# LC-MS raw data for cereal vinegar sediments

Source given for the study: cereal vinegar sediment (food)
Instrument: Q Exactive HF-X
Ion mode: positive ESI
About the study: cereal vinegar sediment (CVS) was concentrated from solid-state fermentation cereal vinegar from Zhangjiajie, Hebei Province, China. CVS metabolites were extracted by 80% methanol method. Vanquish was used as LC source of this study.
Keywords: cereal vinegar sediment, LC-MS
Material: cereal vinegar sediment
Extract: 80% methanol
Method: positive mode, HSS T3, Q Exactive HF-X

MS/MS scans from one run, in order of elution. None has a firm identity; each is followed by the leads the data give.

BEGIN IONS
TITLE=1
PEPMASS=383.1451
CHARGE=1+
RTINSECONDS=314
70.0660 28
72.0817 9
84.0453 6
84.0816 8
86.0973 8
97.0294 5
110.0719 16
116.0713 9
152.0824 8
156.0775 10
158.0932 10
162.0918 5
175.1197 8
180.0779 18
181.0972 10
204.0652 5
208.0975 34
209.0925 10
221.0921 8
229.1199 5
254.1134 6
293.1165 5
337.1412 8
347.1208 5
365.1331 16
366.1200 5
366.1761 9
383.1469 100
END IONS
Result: Mass differences fit NH3 to 366.1200, CH2O2 to 337.1412. Small ions: 158.0932 C6H12N3O2+, 156.0775 C6H10N3O2+, 152.0824 C7H10N3O+, 116.0713 C5H10NO2+, 110.0719 C5H8N3+, 97.0294 C5H5O2+, 86.0973 C5H12N+, 84.0816 C5H10N+, 84.0453 C4H6NO+, 72.0817 C4H10N+, 70.0660 C4H8N+. Tentative formulas, best first: C18H19N6O4+ (90% of fragment height).

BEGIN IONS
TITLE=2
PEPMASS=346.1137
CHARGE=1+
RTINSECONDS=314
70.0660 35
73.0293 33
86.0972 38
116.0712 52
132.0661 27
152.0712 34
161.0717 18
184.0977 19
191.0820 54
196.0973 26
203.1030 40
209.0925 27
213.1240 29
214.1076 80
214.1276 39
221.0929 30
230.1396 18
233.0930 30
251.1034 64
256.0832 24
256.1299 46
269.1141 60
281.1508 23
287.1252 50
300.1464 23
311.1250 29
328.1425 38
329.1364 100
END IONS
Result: Tentative composition C15H16N5O5+. Possibly formed in the source.

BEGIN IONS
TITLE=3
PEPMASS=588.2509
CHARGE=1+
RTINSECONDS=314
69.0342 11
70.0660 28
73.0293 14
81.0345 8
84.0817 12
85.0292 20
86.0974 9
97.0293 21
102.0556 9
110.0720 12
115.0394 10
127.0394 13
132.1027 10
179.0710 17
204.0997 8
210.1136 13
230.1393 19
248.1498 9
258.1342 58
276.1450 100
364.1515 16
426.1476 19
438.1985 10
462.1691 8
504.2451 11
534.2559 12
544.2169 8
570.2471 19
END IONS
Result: Small ions: 132.1027 C6H14NO2+, 127.0394 C6H7O3+, 115.0394 C5H7O3+, 110.0720 C5H8N3+, 102.0556 C4H8NO2+, 97.0293 C5H5O2+, 86.0974 C5H12N+, 85.0292 C4H5O2+, 84.0817 C5H10N+, 81.0345 C5H5O+, 73.0293 C3H5O2+, 70.0660 C4H8N+, 69.0342 C4H5O+.

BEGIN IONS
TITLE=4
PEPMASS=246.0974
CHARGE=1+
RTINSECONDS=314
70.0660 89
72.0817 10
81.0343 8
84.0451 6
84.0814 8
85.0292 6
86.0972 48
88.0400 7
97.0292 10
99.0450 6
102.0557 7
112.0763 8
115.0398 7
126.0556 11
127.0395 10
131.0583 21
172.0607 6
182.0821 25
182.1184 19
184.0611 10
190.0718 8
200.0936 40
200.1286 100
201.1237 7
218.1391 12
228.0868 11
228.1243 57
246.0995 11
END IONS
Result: C10H16NO6+; most likely C10H15NO6 as [M+H]+. No structure assigned. (p = 0.84).
Peak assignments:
  246.0995 = precursor
  228.0868 = C10H14NO5+ (loss of H2O)
  200.0936 = C9H14NO4+ (loss of CH2O2)
  190.0718 = C7H12NO5+ (loss of C3H4O)
  184.0611 = C8H10NO4+ (loss of C2H6O2)
  182.0821 = C9H12NO3+ (loss of CH2O2 + H2O)
  172.0607 = C7H10NO4+ (loss of C3H6O2)
  127.0395 = C6H7O3+
  126.0556 = C6H8NO2+
  115.0398 = C5H7O3+
  112.0763 = C6H10NO+
  102.0557 = C4H8NO2+
  99.0450 = C5H7O2+
  97.0292 = C5H5O2+
  88.0400 = C3H6NO2+
  86.0972 = C5H12N+
  85.0292 = C4H5O2+
  84.0814 = C5H10N+
  84.0451 = C4H6NO+
  81.0343 = C5H5O+
  72.0817 = C4H10N+
  70.0660 = C4H8N+

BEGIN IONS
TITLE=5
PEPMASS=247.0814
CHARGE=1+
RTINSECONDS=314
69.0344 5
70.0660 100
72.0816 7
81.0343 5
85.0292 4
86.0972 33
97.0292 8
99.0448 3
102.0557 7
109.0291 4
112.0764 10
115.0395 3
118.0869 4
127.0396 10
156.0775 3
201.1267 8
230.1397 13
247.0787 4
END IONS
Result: Small ions: 127.0396 C6H7O3+, 112.0764 C6H10NO+, 102.0557 C4H8NO2+, 97.0292 C5H5O2+, 72.0816 C4H10N+, 70.0660 C4H8N+, 69.0344 C4H5O+.

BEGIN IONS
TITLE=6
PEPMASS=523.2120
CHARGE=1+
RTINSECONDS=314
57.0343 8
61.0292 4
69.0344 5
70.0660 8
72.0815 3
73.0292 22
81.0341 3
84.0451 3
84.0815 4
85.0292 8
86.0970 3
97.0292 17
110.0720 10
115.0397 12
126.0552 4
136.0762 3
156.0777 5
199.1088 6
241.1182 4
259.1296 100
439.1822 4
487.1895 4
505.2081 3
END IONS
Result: Small ions: 156.0777 C6H10N3O2+, 115.0397 C5H7O3+, 110.0720 C5H8N3+, 97.0292 C5H5O2+, 85.0292 C4H5O2+, 73.0292 C3H5O2+, 70.0660 C4H8N+, 69.0344 C4H5O+, 57.0343 C3H5O+.

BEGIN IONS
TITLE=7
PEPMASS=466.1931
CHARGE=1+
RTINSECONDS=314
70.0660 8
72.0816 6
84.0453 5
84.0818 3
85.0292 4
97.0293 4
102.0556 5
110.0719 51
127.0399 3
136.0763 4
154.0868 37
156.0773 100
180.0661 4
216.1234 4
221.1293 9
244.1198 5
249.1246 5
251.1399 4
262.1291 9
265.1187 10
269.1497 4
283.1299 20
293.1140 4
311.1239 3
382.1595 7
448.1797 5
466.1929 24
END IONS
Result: Small ions: 156.0773 C6H10N3O2+, 154.0868 C8H12NO2+, 110.0719 C5H8N3+, 102.0556 C4H8NO2+, 72.0816 C4H10N+, 70.0660 C4H8N+. Tentative formulas, best first: C20H28N5O8+ (93% of fragment height).

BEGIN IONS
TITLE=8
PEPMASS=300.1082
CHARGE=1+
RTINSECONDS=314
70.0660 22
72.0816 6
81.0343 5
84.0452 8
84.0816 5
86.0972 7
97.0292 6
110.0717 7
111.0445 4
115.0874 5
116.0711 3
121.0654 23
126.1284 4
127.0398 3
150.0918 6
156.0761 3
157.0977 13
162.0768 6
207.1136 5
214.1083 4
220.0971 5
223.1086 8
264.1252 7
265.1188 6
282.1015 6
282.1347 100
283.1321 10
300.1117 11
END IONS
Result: Tentative composition C13H18NO7+. This ion alone may not settle the call. Some main peaks are unassigned, so the spectrum may be mixed.

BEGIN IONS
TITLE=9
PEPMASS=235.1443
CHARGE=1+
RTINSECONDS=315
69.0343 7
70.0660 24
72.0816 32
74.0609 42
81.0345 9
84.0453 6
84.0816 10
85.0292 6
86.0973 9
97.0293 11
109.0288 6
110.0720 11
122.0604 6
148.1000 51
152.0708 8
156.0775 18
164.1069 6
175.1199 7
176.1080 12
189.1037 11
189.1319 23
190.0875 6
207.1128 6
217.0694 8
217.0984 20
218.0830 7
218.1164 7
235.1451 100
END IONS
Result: Tentative composition C13H19N2O2+. The call may need more than this one scan. (p = 0.68).
Peak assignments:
  235.1451 = precursor
  207.1128 = C11H15N2O2+ (loss of C2H4)
  190.0875 = C11H12NO2+ (loss of C2H7N)
  189.1037 = C11H13N2O+ (loss of C2H6O)
  176.1080 = C11H14NO+ (loss of C2H5NO)
  164.1069 = C10H14NO+ (loss of C3H5NO)
  152.0708 = C8H10NO2+ (loss of C5H9N)
  148.1000 = C9H12N2+•
  122.0604 = C7H8NO+
  109.0288 = C6H5O2+
  97.0293 = C5H5O2+
  86.0973 = C5H12N+
  85.0292 = C4H5O2+
  84.0816 = C5H10N+
  84.0453 = C4H6NO+
  81.0345 = C5H5O+
  74.0609 = C3H8NO+
  72.0816 = C4H10N+
  70.0660 = C4H8N+
  69.0343 = C4H5O+

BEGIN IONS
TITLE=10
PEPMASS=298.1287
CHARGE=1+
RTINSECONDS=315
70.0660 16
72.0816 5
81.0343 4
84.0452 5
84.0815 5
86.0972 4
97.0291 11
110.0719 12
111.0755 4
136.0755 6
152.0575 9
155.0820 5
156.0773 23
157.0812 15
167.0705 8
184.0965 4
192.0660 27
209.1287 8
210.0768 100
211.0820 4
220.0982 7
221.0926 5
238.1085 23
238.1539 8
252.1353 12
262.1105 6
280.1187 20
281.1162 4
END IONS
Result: Mass differences fit H2O to 280.1187, C2H4O2 to 238.1085. Tentative formulas, best first: C14H20NO6+ (57% of fragment height). Top candidate: [M+H]+ of C14H19NO6. Under C14H20NO6+: assigned ions: 280.1187 C14H18NO5+, 238.1085 C12H16NO4+, 220.0982 C12H14NO3+, 210.0768 C10H12NO4+, 192.0660 C10H10NO3+, 167.0705 C9H11O3+, 136.0755 C8H10NO+, 97.0291 C5H5O2+, 86.0972 C5H12N+, 84.0815 C5H10N+, 84.0452 C4H6NO+, 81.0343 C5H5O+, 72.0816 C4H10N+, 70.0660 C4H8N+.

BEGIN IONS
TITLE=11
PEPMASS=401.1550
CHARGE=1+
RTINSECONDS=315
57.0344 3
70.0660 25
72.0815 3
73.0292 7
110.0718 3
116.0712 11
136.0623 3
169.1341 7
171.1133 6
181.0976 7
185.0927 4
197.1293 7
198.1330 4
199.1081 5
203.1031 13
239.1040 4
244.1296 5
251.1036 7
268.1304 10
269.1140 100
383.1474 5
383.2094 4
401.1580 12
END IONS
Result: Mass differences fit C5H8O4 to 269.1140. Tentative formulas, best first: C17H25N2O9+ (81% of fragment height). Top candidate: [M+H]+ of C17H24N2O9. Under C17H25N2O9+: assigned ions: 383.1474 C17H23N2O8+, 269.1140 C12H17N2O5+, 251.1036 C12H15N2O4+, 239.1040 C11H15N2O4+, 203.1031 C8H15N2O4+, 199.1081 C9H15N2O3+, 197.1293 C10H17N2O2+, 185.0927 C8H13N2O3+, 181.0976 C9H13N2O2+, 171.1133 C8H15N2O2+, 169.1341 C9H17N2O+, 116.0712 C5H10NO2+, 73.0292 C3H5O2+, 70.0660 C4H8N+.

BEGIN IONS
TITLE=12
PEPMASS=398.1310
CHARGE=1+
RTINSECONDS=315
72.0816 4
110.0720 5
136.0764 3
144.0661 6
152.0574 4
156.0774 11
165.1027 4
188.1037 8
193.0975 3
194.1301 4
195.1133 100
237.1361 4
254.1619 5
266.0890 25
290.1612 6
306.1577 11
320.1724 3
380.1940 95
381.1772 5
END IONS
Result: Small ions: 156.0774 C6H10N3O2+, 144.0661 C6H10NO3+.

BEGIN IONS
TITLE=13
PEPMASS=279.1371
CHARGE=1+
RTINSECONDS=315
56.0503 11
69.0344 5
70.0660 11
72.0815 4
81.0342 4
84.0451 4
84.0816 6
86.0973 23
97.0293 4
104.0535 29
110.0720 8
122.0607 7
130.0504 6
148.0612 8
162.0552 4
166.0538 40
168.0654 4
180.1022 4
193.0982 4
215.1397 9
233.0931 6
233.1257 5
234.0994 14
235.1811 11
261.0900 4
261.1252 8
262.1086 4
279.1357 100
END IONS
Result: Tentative formulas, best first: C11H23N2O4S+ (65% of fragment height). Top candidate: [M+H]+ of C11H22N2O4S. Under C11H23N2O4S+: main product ions: 215.1397 C10H19N2O3+, 193.0982 C10H13N2O2+, 180.1022 C10H14NO2+, 168.0654 C8H10NO3+, 166.0538 C5H12NO3S+, 148.0612 C5H10NO4+, 130.0504 C5H8NO3+, 122.0607 C7H8NO+, 104.0535 C4H10NS+, 97.0293 C5H5O2+, 86.0973 C5H12N+, 84.0816 C5H10N+, 84.0451 C4H6NO+, 81.0342 C5H5O+, 72.0815 C4H10N+, 70.0660 C4H8N+, 69.0344 C4H5O+, 56.0503 C3H6N+.

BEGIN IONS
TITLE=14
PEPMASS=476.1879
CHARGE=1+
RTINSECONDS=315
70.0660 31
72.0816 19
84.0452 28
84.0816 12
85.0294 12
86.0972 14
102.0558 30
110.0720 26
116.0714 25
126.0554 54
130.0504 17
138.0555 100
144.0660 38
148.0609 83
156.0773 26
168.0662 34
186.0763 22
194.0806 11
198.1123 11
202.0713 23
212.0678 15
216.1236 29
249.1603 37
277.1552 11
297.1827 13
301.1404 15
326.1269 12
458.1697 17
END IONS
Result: [M+H]+ of C19H29N3O11; probably (anNAM)-Ae, CC(=O)NC1C2OCC(O2)C(O)C1OC(C)C(=O)NC(C)C(=O)NC(CCC(=O)O)C(=O)O or a near isomer. (p = 0.71).
Peak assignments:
  326.1269 = C18H18N2O4+•
  301.1404 = C13H21N2O6+
  297.1827 = C15H25N2O4+
  277.1552 = C15H21N2O3+
  249.1603 = C14H21N2O2+
  216.1236 = C10H18NO4+
  212.0678 = C8H10N3O4+
  202.0713 = C8H12NO5+
  186.0763 = C8H12NO4+
  168.0662 = C8H10NO3+
  156.0773 = C6H10N3O2+
  148.0609 = C5H10NO4+
  144.0660 = C6H10NO3+
  138.0555 = C7H8NO2+
  130.0504 = C5H8NO3+
  126.0554 = C6H8NO2+
  116.0714 = C5H10NO2+
  110.0720 = C5H8N3+
  102.0558 = C4H8NO2+
  86.0972 = C5H12N+
  85.0294 = C4H5O2+
  84.0816 = C5H10N+
  84.0452 = C4H6NO+
  72.0816 = C4H10N+
  70.0660 = C4H8N+

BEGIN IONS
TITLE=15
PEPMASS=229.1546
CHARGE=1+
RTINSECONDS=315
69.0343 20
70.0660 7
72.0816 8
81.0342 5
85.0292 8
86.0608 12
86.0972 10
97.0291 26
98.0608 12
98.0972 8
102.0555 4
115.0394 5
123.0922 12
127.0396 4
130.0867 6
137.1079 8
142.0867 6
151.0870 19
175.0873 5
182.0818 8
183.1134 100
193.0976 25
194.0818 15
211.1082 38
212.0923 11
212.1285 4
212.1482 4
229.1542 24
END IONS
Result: Tentative composition C11H21N2O3+. Possibly formed in the source. (p = 0.82).
Peak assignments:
  229.1542 = precursor
  212.1285 = C11H18NO3+ (loss of NH3)
  183.1134 = C9H15N2O2+ (loss of C2H6O)
  151.0870 = C8H11N2O+ (loss of C3H10O2)
  142.0867 = C7H12NO2+ (loss of C4H9NO)
  137.1079 = C8H13N2+ (loss of C3H8O3)
  130.0867 = C6H12NO2+ (loss of C5H9NO)
  127.0396 = C6H7O3+
  123.0922 = C7H11N2+
  115.0394 = C5H7O3+
  102.0555 = C4H8NO2+
  98.0972 = C6H12N+
  98.0608 = C5H8NO+
  97.0291 = C5H5O2+
  86.0972 = C5H12N+
  86.0608 = C4H8NO+
  85.0292 = C4H5O2+
  81.0342 = C5H5O+
  72.0816 = C4H10N+
  70.0660 = C4H8N+
  69.0343 = C4H5O+

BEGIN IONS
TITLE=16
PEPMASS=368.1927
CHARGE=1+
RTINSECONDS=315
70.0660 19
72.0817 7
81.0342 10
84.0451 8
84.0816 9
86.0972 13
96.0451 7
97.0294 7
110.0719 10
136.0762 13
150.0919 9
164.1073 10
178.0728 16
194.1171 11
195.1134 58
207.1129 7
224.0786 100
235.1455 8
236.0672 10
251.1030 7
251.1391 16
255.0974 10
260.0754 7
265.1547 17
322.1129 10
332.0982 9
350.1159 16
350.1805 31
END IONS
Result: Small ions: 150.0919 C9H12NO+, 136.0762 C8H10NO+, 110.0719 C5H8N3+, 97.0294 C5H5O2+, 96.0451 C5H6NO+, 86.0972 C5H12N+, 84.0816 C5H10N+, 84.0451 C4H6NO+, 81.0342 C5H5O+, 72.0817 C4H10N+, 70.0660 C4H8N+.

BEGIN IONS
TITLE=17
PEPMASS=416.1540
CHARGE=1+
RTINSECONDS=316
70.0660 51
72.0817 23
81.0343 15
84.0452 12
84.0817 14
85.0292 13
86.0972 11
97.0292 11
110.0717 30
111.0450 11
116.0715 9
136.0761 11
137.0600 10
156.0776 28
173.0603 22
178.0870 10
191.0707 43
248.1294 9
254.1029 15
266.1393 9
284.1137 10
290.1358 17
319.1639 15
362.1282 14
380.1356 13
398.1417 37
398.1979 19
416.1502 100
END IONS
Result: Mass differences fit 2 H2O to 380.1356, C5H8O4 to 284.1137, C6H10O5 to 254.1029. Small ions: 156.0776 C6H10N3O2+, 136.0761 C8H10NO+, 116.0715 C5H10NO2+, 111.0450 C6H7O2+, 110.0717 C5H8N3+, 97.0292 C5H5O2+, 86.0972 C5H12N+, 85.0292 C4H5O2+, 84.0817 C5H10N+, 84.0452 C4H6NO+, 81.0343 C5H5O+, 72.0817 C4H10N+, 70.0660 C4H8N+.

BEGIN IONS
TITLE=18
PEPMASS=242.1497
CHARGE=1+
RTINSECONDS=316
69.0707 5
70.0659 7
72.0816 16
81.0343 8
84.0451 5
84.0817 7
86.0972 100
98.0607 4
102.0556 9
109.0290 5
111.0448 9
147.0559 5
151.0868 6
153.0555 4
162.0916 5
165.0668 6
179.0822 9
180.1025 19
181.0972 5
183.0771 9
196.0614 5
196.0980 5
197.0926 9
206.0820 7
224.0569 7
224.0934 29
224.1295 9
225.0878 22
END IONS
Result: Small ions: 111.0448 C6H7O2+, 102.0556 C4H8NO2+, 86.0972 C5H12N+, 84.0817 C5H10N+, 81.0343 C5H5O+, 72.0816 C4H10N+, 70.0659 C4H8N+. Tentative formulas, best first: C11H20N3O3+ (73% of fragment height).

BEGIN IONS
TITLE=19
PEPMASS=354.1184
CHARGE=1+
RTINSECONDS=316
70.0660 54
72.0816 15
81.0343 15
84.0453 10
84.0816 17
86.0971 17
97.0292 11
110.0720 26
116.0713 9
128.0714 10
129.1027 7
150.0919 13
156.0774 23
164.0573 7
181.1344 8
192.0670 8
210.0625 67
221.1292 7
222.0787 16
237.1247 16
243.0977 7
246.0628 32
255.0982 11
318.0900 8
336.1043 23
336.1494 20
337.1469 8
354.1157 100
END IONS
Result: Mass differences fit C6H10O5 to 192.0670. Small ions: 164.0573 C6H6N5O+, 156.0774 C6H10N3O2+, 150.0919 C9H12NO+, 129.1027 C6H13N2O+, 128.0714 C6H10NO2+, 116.0713 C5H10NO2+, 110.0720 C5H8N3+, 97.0292 C5H5O2+, 86.0971 C5H12N+, 84.0816 C5H10N+, 84.0453 C4H6NO+, 81.0343 C5H5O+, 72.0816 C4H10N+, 70.0660 C4H8N+.
